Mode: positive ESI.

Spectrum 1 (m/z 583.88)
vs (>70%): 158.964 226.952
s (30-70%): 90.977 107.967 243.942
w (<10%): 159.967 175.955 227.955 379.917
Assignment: Reads as inorganic or metal-containing ion. Observed at 779 s.

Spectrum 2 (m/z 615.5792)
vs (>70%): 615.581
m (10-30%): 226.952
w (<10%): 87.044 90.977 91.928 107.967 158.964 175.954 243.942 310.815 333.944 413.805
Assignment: Reads as inorganic or metal-containing ion. Observed at 779 s.

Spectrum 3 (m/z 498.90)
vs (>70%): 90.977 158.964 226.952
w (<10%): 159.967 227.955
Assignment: Probably not a sample metabolite as such: salt cluster ion, C7H3O10F6Na6+. Observed at 780 s.

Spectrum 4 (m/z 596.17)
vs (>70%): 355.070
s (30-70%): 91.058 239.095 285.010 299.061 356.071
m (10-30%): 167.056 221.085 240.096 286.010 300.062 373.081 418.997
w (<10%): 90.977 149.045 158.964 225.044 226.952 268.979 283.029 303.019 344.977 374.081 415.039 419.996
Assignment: Reads as siloxane background ion. Observed at 780 s.

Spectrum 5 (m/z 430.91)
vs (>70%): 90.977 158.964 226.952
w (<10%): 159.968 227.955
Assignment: Reads as inorganic or metal-containing ion. Observed at 781 s.

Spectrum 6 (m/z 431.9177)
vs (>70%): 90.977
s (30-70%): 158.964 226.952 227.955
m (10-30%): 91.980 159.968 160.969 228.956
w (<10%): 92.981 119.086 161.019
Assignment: Reads as inorganic or metal-containing ion. Observed at 782 s.

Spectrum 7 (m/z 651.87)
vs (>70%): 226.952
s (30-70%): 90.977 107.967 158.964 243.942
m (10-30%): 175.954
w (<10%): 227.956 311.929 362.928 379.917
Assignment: Reads as inorganic or metal-containing ion. Observed at 783 s.

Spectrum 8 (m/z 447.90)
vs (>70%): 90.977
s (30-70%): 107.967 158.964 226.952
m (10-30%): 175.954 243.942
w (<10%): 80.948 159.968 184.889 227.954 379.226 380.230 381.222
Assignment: Reads as inorganic or metal-containing ion. Observed at 783 s.

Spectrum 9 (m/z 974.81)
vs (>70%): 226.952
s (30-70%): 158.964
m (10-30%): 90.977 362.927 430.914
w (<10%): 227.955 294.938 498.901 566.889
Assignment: Probably not a sample metabolite as such: salt cluster ion, C14H10O24F6Na13+. Observed at 784 s.

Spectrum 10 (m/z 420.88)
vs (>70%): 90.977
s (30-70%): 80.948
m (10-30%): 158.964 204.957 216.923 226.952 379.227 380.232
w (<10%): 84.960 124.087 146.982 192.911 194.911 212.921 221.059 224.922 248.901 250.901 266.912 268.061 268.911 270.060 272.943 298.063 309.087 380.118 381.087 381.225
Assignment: Reads as inorganic or metal-containing ion. Observed at 785 s.

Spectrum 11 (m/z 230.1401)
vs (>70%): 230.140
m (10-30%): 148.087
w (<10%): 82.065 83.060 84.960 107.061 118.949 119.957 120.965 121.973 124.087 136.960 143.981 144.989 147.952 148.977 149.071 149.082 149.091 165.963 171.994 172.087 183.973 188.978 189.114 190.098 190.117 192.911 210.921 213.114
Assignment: Fragments with one fitting formula: 82.065 C5H8N+. Observed at 785 s.

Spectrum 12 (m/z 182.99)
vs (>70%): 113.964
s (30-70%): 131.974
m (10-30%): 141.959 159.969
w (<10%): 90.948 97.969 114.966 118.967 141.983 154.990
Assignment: Reads as inorganic or metal-containing ion. Observed at 787 s.

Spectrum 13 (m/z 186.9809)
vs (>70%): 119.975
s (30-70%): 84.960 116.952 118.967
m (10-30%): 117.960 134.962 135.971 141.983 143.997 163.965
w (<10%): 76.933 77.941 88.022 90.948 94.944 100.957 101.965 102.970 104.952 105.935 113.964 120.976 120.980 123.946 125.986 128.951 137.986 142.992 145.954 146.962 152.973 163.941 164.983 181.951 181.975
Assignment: Reads as inorganic or metal-containing ion. Observed at 787 s.

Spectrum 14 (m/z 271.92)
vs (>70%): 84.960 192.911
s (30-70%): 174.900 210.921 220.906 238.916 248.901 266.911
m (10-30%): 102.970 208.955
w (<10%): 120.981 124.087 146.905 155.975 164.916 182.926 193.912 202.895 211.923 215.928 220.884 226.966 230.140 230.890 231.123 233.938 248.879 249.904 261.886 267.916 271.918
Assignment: Reads as inorganic or metal-containing ion. Observed at 787 s.

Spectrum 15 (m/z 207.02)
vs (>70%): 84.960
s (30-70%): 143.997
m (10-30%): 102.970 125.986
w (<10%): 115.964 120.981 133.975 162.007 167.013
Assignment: Probably not a sample metabolite as such: calcium adduct ion, CaC8H9NO3+. Observed at 787 s.

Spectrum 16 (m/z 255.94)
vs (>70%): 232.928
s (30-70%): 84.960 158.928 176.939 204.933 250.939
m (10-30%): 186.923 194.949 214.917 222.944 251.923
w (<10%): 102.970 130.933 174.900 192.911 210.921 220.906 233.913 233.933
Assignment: Reads as inorganic or metal-containing ion. Observed at 787 s.

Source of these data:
Source given for the study: environmental samples
Acquired on: Q Exactive
Preparation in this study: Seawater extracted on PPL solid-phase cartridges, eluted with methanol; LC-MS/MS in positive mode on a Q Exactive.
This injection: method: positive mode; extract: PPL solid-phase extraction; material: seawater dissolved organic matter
Title: Marine DOM Hawaii K-Bay Survey
Tags: DOM, K-Bay, Hawaii, Environmental Metabolomics
MassIVE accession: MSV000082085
